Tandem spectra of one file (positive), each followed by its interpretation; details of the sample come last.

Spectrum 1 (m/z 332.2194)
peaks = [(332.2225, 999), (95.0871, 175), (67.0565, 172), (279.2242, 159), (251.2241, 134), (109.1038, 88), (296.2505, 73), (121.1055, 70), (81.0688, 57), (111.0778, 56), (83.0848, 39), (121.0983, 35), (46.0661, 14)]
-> The ion is C18H31NNaO3+. This ion alone may not settle the call. RT = 317 s

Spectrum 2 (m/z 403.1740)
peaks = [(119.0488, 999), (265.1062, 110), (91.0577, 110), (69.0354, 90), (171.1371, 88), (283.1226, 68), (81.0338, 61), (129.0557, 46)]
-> Best ion formula, uncertain: C22H27O7+. This ion alone may not settle the call. RT = 317 s.
Fragment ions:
265.1062 = C14H17O5+
171.1371 = C10H19O2+
129.0557 = C6H9O3+
119.0488 = C8H7O+
81.0338 = C5H5O+

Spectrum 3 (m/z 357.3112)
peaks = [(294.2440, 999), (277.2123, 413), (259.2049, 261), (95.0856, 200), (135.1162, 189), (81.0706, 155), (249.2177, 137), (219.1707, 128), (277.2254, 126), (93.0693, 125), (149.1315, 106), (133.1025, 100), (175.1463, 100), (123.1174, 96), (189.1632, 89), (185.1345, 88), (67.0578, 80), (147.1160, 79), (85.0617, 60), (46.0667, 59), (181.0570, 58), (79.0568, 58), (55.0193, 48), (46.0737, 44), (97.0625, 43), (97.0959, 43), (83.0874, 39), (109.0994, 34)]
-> Low-mass fragments fit 123.1174 C9H15+, 81.0706 C6H9+, 46.0667 C2H8N+. No confident formula. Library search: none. RT = 318 s

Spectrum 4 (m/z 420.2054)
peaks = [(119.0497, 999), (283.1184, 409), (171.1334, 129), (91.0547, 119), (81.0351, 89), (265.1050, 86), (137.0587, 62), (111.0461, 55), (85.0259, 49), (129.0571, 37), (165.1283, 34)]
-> Ion C22H30NO7+, likely [M+NH4]+ of C22H26O7; structure open. RT = 318 s.
Fragment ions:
283.1184 = C14H19O6+
265.1050 = C14H17O5+
137.0587 = C8H9O2+
119.0497 = C8H7O+
91.0547 = C7H7+
81.0351 = C5H5O+

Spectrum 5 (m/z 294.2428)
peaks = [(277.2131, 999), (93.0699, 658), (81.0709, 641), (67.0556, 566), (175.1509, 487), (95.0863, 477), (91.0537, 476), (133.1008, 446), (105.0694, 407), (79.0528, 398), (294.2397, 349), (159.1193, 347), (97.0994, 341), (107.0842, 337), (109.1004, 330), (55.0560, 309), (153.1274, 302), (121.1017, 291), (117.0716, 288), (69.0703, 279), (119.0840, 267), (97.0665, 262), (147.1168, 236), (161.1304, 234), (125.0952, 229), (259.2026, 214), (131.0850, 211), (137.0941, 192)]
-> The ion is C18H32NO2+. RT = 318 s.
Fragment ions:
153.1274 = C10H17O+
147.1168 = C11H15+
133.1008 = C10H13+
131.0850 = C10H11+
125.0952 = C8H13O+
121.1017 = C9H13+
117.0716 = C9H9+
109.1004 = C8H13+
107.0842 = C8H11+
105.0694 = C8H9+
97.0665 = C6H9O+
95.0863 = C7H11+
93.0699 = C7H9+
91.0537 = C7H7+
81.0709 = C6H9+
69.0703 = C5H9+
67.0556 = C5H7+

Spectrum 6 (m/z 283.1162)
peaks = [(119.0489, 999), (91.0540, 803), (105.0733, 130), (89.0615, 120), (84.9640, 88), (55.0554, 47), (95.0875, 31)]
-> Candidate ion formulas, none certain: C14H19O6+ 0.34; C18H19OS+ 0.16. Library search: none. RT = 319 s

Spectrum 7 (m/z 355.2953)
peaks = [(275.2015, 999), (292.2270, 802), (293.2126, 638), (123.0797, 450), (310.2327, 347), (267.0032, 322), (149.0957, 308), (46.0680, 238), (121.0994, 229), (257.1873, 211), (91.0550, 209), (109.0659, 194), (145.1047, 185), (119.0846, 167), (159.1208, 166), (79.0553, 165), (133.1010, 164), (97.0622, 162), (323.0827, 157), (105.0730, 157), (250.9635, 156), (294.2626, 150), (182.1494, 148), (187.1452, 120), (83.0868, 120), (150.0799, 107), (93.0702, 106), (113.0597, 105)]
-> Best ion formula, uncertain: C20H39N2O3+. This ion alone may not settle the call. RT = 319 s

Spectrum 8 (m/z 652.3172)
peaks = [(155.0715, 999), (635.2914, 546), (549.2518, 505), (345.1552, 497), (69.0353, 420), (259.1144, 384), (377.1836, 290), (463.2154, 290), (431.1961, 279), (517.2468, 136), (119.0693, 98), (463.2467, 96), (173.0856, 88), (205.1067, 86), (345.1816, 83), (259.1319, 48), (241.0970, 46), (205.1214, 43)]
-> Ion C29H50NO15+, likely [M+NH4]+ of C29H46O15; structure open. Likely class: Carboxylic acids and derivatives. This scan alone may not settle the call. RT = 320 s.
Possible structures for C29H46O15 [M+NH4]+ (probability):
COC(=O)CC(C)OC(=O)CC(C)OC(=O)CC(C)OC(=O)CC(C)OC(=O)CC(C)OC(=O)CC(C)OC(=O)CC(C)O (in silico) (10%)
not listed (90%)
Fragment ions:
635.2914 = C29H47O15+ loss of NH3
549.2518 = C25H41O13+
463.2154 = C21H35O11+
431.1961 = C20H31O10+
377.1836 = C17H29O9+
345.1552 = C16H25O8+
259.1319 = C16H19O3+
259.1144 = C19H15O+
205.1214 = C13H17O2+
205.1067 = C9H17O5+
155.0715 = C8H11O3+
119.0693 = C5H11O3+

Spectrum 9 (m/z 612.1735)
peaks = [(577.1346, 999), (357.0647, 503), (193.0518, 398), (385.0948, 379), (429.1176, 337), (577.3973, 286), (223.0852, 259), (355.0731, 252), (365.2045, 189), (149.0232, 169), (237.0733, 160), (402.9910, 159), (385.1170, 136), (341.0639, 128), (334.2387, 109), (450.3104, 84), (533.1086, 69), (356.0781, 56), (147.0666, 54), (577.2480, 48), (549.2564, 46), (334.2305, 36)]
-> Best ion formula, uncertain: C30H30NO13+. RT = 321 s.
Fragment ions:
577.1346 = C30H25O12+ loss of H2O + NH3
533.1086 = C28H21O11+ loss of C2H9NO2
429.1176 = C22H21O9+
341.0639 = C18H13O7+
149.0232 = C8H5O3+
147.0666 = C6H11O4+

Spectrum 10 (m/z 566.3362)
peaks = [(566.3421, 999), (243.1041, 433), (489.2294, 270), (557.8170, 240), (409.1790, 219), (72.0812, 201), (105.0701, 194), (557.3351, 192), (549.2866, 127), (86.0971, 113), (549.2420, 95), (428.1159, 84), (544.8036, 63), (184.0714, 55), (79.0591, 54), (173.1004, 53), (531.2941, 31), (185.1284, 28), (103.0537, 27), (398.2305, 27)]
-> Low-mass fragments fit 105.0701 C8H9+, 86.0971 C5H12N+, 72.0812 C4H10N+. No confident formula. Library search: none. RT = 323 s

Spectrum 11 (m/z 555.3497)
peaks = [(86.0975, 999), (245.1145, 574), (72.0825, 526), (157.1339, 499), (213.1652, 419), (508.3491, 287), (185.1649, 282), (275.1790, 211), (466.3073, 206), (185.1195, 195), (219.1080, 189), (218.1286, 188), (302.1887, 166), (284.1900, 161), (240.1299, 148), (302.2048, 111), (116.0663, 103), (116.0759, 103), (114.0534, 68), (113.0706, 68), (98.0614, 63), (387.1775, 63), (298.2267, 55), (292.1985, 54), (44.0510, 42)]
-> Low-mass fragments fit 98.0614 C5H8NO+, 86.0975 C5H12N+, 72.0825 C4H10N+. No confident formula. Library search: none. RT = 324 s

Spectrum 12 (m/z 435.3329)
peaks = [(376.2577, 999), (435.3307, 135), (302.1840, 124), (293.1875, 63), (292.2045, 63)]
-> Precursor loses C3H9N to 376.2577. Candidate ion formulas, none certain: C24H43N4O3+ 0.21. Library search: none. RT = 324 s

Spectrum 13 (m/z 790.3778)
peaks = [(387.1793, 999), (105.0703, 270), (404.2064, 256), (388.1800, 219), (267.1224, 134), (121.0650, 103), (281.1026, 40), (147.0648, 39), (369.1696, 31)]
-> Best ion formula, uncertain: C44H56NO12+. This ion alone may not settle the call. RT = 324 s.
Fragment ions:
404.2064 = C22H30NO6+
387.1793 = C22H27O6+
281.1026 = C14H17O6+
267.1224 = C14H19O5+
121.0650 = C8H9O+
105.0703 = C8H9+

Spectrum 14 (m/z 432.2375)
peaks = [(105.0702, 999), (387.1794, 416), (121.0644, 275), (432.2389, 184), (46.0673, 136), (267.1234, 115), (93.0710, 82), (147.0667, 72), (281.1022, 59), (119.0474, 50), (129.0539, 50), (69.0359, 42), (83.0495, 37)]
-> Best ion formula, uncertain: C24H34NO6+. RT = 325 s.
Fragment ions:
432.2389 = C24H34NO6+ precursor
387.1794 = C22H27O6+ loss of C2H7N
281.1022 = C14H17O6+
267.1234 = C14H19O5+
147.0667 = C6H11O4+
129.0539 = C6H9O3+
121.0644 = C8H9O+
105.0702 = C8H9+
93.0710 = C7H9+

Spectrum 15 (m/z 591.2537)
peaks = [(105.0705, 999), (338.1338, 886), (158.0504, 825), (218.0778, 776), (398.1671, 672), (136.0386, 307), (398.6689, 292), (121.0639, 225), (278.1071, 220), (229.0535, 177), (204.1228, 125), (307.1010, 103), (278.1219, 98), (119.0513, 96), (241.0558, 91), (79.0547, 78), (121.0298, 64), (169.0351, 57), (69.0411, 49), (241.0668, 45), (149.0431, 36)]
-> Low-mass fragments fit 105.0705 C8H9+, 79.0547 C6H7+. No confident formula. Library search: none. RT = 326 s

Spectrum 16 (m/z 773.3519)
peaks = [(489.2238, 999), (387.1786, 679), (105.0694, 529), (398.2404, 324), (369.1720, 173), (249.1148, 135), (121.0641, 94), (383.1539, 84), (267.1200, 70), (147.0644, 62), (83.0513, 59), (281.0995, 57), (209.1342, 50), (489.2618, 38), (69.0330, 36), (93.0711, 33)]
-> Best ion formula, uncertain: C44H53O12+. This ion alone may not settle the call. RT = 327 s.
Fragment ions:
489.2238 = C30H33O6+
383.1539 = C15H27O11+
369.1720 = C22H25O5+
249.1148 = C14H17O4+
209.1342 = C16H17+
147.0644 = C6H11O4+
121.0641 = C8H9O+
105.0694 = C8H9+

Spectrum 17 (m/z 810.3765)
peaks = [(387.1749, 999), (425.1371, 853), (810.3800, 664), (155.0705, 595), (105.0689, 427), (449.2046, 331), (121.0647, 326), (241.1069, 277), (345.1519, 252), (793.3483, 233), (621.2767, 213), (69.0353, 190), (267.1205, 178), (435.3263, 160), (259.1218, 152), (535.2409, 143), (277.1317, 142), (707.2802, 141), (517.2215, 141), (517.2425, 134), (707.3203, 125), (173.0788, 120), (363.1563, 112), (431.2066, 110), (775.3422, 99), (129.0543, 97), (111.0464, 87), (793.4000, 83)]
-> Best ion formula, uncertain: C36H60NO19+. RT = 327 s.
Fragment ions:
810.3800 = C36H60NO19+ precursor
793.3483 = C36H57O19+ loss of NH3
775.3422 = C36H55O18+ loss of H2O + NH3
707.2802 = C31H47O18+
621.2767 = C28H45O15+
535.2409 = C24H39O13+
449.2046 = C20H33O11+
435.3263 = C30H43O2+
431.2066 = C24H31O7+
387.1749 = C29H23O+
363.1563 = C23H23O4+
241.1069 = C12H17O5+
155.0705 = C8H11O3+
129.0543 = C6H9O3+
121.0647 = C8H9O+
105.0689 = C8H9+

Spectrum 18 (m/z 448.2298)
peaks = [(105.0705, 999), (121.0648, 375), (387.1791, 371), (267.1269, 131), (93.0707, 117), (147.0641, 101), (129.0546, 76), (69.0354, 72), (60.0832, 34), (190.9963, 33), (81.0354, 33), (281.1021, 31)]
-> Low-mass fragments fit 105.0705 C8H9+, 93.0707 C7H9+. Candidate ion formulas, none certain: C24H34NO7+ 0.17. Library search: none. RT = 328 s

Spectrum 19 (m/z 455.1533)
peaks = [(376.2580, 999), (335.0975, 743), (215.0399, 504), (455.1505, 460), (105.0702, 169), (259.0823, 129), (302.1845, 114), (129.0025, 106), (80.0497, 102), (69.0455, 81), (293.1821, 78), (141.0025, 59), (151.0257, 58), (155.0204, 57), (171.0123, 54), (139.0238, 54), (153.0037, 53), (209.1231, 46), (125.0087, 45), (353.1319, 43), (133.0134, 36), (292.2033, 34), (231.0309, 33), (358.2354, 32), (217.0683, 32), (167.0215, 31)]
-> Low-mass fragments fit 105.0702 C8H9+, 80.0497 C5H6N+, 69.0455 C3H5N2+. No confident formula. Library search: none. RT = 329 s

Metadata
Source given for the study: unidentified soil organisms
Instrument: TripleTOF 5600
Sample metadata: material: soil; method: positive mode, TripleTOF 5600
Title: Nitrogen deposition soil samples
